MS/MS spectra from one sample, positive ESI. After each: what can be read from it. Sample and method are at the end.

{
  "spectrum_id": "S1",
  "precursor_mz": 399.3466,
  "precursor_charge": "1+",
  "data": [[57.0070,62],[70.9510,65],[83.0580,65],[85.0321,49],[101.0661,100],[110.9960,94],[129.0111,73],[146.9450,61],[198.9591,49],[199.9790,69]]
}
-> Best ion formula, uncertain: C24H47O4+. A better scan would help confirm this. Much of the strong signal is not assigned to this ion. tR 0.1 min.

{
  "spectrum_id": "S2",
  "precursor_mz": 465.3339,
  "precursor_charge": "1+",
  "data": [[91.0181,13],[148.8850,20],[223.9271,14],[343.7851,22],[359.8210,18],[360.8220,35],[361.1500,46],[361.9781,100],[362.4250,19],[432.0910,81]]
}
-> Best ion formula, uncertain: C26H50KO4+. Another ion of the same compound would help confirm this. Much of the strong signal is not assigned to this ion. tR 0.1 min.

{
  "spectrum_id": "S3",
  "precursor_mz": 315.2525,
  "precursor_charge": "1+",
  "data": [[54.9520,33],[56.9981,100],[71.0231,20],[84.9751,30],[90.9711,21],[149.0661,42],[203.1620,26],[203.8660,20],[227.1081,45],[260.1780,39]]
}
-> No confident match or formula. tR 0.1 min.

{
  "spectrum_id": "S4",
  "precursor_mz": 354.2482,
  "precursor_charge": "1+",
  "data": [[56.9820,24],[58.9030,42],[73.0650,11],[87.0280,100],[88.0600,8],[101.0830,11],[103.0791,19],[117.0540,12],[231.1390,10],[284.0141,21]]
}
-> No confident match or formula. tR 0.1 min.

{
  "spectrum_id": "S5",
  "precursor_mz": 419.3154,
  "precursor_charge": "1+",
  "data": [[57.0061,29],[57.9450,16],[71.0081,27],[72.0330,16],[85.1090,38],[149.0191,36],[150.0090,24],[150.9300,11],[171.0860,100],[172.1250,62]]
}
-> Best ion formula, uncertain: C26H43O4+. Much of the strong signal is not assigned to this ion. tR 0.1 min.

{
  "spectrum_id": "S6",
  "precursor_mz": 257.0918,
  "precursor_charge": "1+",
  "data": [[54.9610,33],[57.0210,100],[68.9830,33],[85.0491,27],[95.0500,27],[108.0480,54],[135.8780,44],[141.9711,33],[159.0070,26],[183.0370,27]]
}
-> Best ion formula, uncertain: C14H13N2O3+. tR 0.1 min.

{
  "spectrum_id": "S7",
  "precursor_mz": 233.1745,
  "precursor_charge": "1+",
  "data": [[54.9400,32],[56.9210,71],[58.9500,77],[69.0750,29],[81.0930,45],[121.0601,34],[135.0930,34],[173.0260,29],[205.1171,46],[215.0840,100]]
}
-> No confident match or formula. tR 0.1 min.

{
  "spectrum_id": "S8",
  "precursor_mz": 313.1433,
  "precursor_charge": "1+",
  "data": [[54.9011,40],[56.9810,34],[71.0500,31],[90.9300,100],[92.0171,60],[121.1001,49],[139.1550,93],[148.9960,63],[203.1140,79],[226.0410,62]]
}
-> Best ion formula, uncertain: C19H21O4+. A better scan would help confirm this. Much of the strong signal is not assigned to this ion. tR 0.1 min.

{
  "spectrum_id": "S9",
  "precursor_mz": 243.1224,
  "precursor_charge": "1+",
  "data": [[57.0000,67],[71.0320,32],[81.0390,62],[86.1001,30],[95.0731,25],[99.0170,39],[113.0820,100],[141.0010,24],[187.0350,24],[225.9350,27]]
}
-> Best ion formula, uncertain: C12H19O5+. Another ion of the same compound would help confirm this. Much of the strong signal is not assigned to this ion. tR 0.1 min.

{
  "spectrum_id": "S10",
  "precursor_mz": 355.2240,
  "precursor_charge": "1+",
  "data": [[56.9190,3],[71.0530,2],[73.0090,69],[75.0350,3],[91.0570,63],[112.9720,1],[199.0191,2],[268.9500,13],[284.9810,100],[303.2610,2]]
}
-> Best ion formula, uncertain: C19H27N6O+. Much of the strong signal is not assigned to this ion. tR 0.2 min.

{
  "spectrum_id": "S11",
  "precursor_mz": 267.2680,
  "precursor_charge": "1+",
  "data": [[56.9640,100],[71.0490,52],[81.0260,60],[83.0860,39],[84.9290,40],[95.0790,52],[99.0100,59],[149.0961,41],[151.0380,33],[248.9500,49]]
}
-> Best ion formula, uncertain: C18H35O+. Much of the strong signal is not assigned to this ion. tR 0.1 min.

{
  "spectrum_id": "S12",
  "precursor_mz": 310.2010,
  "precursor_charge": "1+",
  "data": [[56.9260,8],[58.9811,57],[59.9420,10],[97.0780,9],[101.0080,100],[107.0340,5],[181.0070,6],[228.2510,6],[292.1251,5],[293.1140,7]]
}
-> Best ion formula, uncertain: C17H28NO4+. Much of the strong signal is not assigned to this ion. tR 0.1 min.

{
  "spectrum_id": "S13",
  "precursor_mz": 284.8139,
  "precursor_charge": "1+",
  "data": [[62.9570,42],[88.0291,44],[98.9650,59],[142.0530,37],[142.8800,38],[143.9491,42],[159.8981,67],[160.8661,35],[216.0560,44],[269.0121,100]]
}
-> Likely inorganic or metal-containing ion. (p = 0.65). tR 0.1 min.

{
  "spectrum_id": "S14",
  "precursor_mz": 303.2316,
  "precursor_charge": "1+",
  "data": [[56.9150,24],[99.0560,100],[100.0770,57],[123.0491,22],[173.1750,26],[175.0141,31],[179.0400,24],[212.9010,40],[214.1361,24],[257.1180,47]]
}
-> Best ion formula, uncertain: C20H31O2+. Much of the strong signal is not assigned to this ion. tR 0.1 min.

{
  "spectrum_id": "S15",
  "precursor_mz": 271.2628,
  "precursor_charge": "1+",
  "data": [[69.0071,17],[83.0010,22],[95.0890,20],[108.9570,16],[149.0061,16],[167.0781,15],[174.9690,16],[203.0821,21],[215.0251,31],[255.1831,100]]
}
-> Best ion formula, uncertain: C17H35O2+. A better scan would help confirm this. Much of the strong signal is not assigned to this ion. tR 0.1 min.

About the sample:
Sample origin: Homo sapiens
Instrument: Orbitrap Eclipse
Preparation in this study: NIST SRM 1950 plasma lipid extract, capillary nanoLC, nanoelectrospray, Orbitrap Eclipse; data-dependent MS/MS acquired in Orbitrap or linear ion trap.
Sample metadata: method: MS/MS in quadrupole linear ion trap; material: plasma (NIST SRM 1950 reference material)
Data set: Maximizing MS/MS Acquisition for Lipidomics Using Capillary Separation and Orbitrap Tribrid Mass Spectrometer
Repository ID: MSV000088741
